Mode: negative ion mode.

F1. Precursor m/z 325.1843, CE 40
61.9874 | 6 / 183.0112 | 34 C8H7O3S- / 185.8911 | 3 / 325.1844 | 100 C18H29O3S- precursor
Assignment: Ion formula probably C18H29O3S-. (p = 0.51). Observed at 495 s.

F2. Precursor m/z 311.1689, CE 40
183.0115 | 40 C8H7O3S- / 184.0190 | 3 / 276.2089 | 2 / 301.8117 | 3
311.1686 | 100 C17H27O3S- precursor
Assignment: Ion C17H27O3S-, likely [M-H]- of C17H28O3S; structure open. (p = 0.75). Observed at 496 s.
Possible structures for C17H28O3S [M-H]- (probability): 4-undecan-3-ylbenzenesulfonic acid, CCCCCCCCC(CC)c1ccc(S(=O)(=O)O)cc1 35%; 4-undecylbenzenesulfonic acid, CCCCCCCCCCCc1ccc(S(=O)(=O)O)cc1 8%; C11-LAS, CCCCCCC(CCCC)c1ccc(S(=O)(=O)O)cc1 3%; other 54%

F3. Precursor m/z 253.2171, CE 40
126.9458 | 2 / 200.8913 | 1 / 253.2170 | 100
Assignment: Ion formula probably C16H29O2-. A better scan would help confirm this. Observed at 502 s.

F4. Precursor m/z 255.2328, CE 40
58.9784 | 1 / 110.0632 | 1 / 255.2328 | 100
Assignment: Ion formula probably C16H31O2-. A better scan would help confirm this. Observed at 500 s.

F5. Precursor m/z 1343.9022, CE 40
152.9949 | 35 C3H6O5P- / 253.2171 | 100 C16H29O2- / 301.7806 | 7 / 389.2083 | 18 C19H34O6P-
407.2194 | 4 C19H36O7P- / 643.4346 | 45 / 671.4647 | 4 / 1343.9000 | 52 C73H133O17P2- precursor
Assignment: Ion C73H133O17P2-, likely [M-H]- of C73H134O17P2; structure open. Class: Glycerophospholipids. (p = 0.81). Observed at 495 s.

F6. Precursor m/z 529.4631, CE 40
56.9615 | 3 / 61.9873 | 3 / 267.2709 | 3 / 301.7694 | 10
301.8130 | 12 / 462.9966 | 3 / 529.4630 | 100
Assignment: Ion formula probably C35H61O3-. A better scan would help confirm this. Observed at 498 s.

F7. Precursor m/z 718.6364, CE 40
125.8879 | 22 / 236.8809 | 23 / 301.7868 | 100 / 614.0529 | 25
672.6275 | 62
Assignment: Ion formula probably C45H84NO5-. Much of the strong signal is not assigned to this ion. Observed at 496 s.

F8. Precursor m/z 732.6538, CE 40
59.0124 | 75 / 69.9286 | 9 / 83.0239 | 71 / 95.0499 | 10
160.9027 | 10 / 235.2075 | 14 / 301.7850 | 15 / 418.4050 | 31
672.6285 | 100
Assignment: Ion formula probably C46H86NO5-. Observed at 496 s.

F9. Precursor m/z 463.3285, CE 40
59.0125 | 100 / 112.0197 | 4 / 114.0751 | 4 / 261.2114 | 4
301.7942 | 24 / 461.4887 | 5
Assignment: Ion formula probably C24H47O8-. A better scan would help confirm this. Observed at 500 s.

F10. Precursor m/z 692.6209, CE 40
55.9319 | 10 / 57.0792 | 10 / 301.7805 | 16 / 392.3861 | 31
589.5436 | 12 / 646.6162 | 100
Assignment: Composition C43H82NO5-; not identified further. Observed at 496 s.

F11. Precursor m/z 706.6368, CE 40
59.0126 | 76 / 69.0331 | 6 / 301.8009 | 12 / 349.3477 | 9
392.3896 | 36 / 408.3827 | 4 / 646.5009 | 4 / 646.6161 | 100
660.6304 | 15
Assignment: Composition C44H84NO5-; not identified further. This ion alone may not settle the call. Observed at 499 s.

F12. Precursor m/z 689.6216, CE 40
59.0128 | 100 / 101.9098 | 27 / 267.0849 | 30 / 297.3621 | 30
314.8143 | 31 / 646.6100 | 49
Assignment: Likely inorganic or metal-containing ion. A better scan would help confirm this. (p = 0.78). Observed at 496 s.

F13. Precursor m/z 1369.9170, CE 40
96.9683 | 5 / 152.9949 | 48 C3H6O5P- / 253.2173 | 100 C16H29O2- / 279.2329 | 32 C18H31O2-
301.8073 | 6 / 389.2102 | 21 C19H34O6P- / 415.2251 | 9 C21H36O6P- / 643.4355 | 33
669.4517 | 35 / 1369.9143 | 96 C75H135O17P2- precursor
Assignment: Ion C75H135O17P2-, likely [M-H]- of C75H136O17P2; structure open. Class: Glycerophospholipids. (p = 0.72). Observed at 501 s.

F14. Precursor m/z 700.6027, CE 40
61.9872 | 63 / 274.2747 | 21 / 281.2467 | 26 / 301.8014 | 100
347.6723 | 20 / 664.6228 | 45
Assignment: Composition C42H83ClNO4-; not identified further. This ion alone may not settle the call. Observed at 498 s.

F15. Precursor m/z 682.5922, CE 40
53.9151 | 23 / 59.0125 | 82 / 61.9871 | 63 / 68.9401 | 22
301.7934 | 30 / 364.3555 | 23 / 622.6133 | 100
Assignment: Likely inorganic or metal-containing ion. (p = 0.80). Observed at 498 s.

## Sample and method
Organism: Homo sapiens; Rickettsia parkeri
Acquired on: Thermo Q Exactive HF hybrid Orbitrap
Time: 4 days
Strain: A549
Treatment: Rickettsia parkeri infection
Material: A549 cells
Data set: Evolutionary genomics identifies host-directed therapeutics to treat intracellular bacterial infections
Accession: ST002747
